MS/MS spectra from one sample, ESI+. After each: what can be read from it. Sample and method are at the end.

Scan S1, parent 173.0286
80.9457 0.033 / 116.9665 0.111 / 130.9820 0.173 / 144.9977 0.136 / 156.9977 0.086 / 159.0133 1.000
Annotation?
Precursor loses C2H4 to 144.9977, C3H6 to 130.9820, C4H8 to 116.9665. No confident formula. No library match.

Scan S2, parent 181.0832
55.0550 0.128 C4H7+ / 57.0343 0.060 C3H5O+ / 67.0549 0.081 C5H7+ / 69.0706 0.164 C5H9+ / 79.0549 0.052 C6H7+ / 81.0705 0.275 C6H9+ / 83.0862 0.310 C6H11+ / 84.9603 0.412 / 85.0654 0.068 C5H9O+ / 93.0704 0.203 C7H9+ / 95.0860 0.193 C7H11+ / 97.0653 0.057 C6H9O+ / 97.1017 0.180 C7H13+ / 102.9708 0.146 / 107.0860 0.322 C8H11+ / 109.1015 0.093 / 111.0807 0.058 C7H11O+ / 120.9810 0.071 / 121.1014 0.447 / 123.0418 1.000 C5H8NaO2+ / 123.0807 0.137 C8H11O+ / 123.1171 0.074 / 125.0961 0.053 / 134.9965 0.066 / 135.0806 0.051 / 135.1169 0.290 / 139.0388 0.077 / 139.0754 0.123 C8H11O2+ / 139.1118 0.060 / 149.0234 0.165 / 158.0170 0.100 / 159.0132 0.287 / 163.0392 0.156 / 163.1118 0.286 / 163.1481 0.546 / 181.0836 0.624 C8H14NaO3+ precursor
What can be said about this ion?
Tentative composition C8H14NaO3+. This spectrum alone may not be enough to confirm it. Estimated probability 0.73.
Chance of each structure for C8H14O3 [M+Na]+: 17% 1-hydroxypropyl 2-methylbut-2-enoate, CC=C(C)C(=O)OC(O)CC | 6% 4-hydroxy-4-methylheptane-2,6-dione, CC(=O)CC(C)(O)CC(C)=O | 4% 1-hydroxypropyl 3-methylbut-2-enoate, CCC(O)OC(=O)C=C(C)C | 4% 6-hydroxy-6-methylheptane-2,4-dione, CC(=O)CC(=O)CC(C)(C)O | 69% none of these

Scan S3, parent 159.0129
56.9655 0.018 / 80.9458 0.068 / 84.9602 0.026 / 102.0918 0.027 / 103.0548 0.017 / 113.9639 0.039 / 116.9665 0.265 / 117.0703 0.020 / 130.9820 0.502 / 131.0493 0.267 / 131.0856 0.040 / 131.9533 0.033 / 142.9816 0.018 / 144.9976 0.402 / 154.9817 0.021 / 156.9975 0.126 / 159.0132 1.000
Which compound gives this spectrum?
Reads as inorganic or metal-containing ion. Estimated probability 0.80.

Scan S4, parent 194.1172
56.9655 0.015 / 58.0659 0.135 C3H8N+ / 84.9603 0.225 / 102.9707 0.046 / 107.0495 0.032 C7H7O+ / 135.0442 0.452 C8H7O2+ / 163.0392 0.031 / 167.0699 0.021 / 180.9849 0.015 / 191.0708 0.015 / 194.1177 1.000 C11H16NO2+ precursor
What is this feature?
[M]+ of C11H16NO2; best candidate, uncertain: (4-carboxyphenyl)methyl-trimethylazanium, C[N+](C)(C)Cc1ccc(C(=O)O)cc1. Estimated probability 0.52.
Chance of each structure for C11H16NO2 [M]+: 52% (4-carboxyphenyl)methyl-trimethylazanium, C[N+](C)(C)Cc1ccc(C(=O)O)cc1 | 5% (3-carboxyphenyl)methyl-trimethylazanium, C[N+](C)(C)Cc1cccc(C(=O)O)c1 | 43% none of these

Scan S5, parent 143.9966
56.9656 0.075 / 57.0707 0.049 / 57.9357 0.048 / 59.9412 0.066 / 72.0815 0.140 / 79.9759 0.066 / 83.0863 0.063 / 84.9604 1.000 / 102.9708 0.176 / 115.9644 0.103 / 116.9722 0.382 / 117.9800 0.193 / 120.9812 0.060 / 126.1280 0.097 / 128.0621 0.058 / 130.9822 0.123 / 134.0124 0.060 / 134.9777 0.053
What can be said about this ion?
Reads as inorganic or metal-containing ion. Estimated probability 0.80.

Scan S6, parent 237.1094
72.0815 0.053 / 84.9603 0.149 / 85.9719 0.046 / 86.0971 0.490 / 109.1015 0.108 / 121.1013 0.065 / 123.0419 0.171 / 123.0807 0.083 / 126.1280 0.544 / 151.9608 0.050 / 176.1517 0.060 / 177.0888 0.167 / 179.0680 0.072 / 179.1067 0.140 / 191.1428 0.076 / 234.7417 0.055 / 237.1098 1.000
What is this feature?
Precursor loses C2H4O2 to 177.0888. By mass alone: 123.0807 C8H11O+, 121.1013 C9H13+, 109.1015 C8H13+, 72.0815 C4H10N+. No confident formula. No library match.

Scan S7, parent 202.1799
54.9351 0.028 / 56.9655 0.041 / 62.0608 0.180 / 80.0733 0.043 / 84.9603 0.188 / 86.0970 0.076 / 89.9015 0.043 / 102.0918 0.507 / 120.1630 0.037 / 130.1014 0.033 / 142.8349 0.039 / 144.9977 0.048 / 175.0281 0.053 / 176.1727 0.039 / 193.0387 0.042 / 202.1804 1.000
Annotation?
By mass alone: 102.0918 C5H12NO+, 86.0970 C5H12N+. Commonly read as 86.0970 (leucine or isoleucine immonium), though other structures fit. No confident formula. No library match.

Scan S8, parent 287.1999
93.0345 0.037 / 97.0653 0.941 C6H9O+ / 109.0652 0.590 C7H9O+ / 126.1282 0.034 / 169.0074 0.032 / 184.1162 0.037 / 217.1132 0.037 / 227.1792 0.040 C17H23+ / 255.1269 0.046 / 273.1378 0.128 / 287.2005 1.000 C19H27O2+ precursor
Identity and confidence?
Tentatively 4-Androstene-3,17-dione, CC12CCC3C(CCC4=CC(=O)CCC43C)C1CCC2=O or a related isomer (C19H26O2, [M+H]+). Estimated probability 0.60.
Chance of each structure for C19H26O2 [M+H]+: 48% 4-Androstene-3,17-dione, CC12CCC3C(CCC4=CC(=O)CCC43C)C1CCC2=O | 52% none of these

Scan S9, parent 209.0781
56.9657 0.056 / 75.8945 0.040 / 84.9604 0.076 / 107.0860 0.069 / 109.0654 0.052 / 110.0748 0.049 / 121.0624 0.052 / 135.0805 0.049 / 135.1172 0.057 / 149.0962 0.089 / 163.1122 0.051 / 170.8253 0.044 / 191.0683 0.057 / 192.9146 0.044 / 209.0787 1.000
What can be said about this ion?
Tentative composition C9H14NaO4+. This spectrum alone may not be enough to confirm it.

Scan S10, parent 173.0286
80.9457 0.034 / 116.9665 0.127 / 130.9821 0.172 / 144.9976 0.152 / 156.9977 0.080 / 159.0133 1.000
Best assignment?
Probably not a sample metabolite as such: magnesium adduct ion, MgC4H6N4ONa+. Estimated probability 0.83.

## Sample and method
Mass spectrometer: Q Exactive
Preparation in this study: Chemical standards in plate wells, analysed by LC-MS/MS on a Q Exactive.
Sample metadata: method: Q Exactive, re-run after instrument repair; run type: standard; material: chemical standards (plate 2)
Study: MSMS-Chooser - GNPS00002 CORRECT
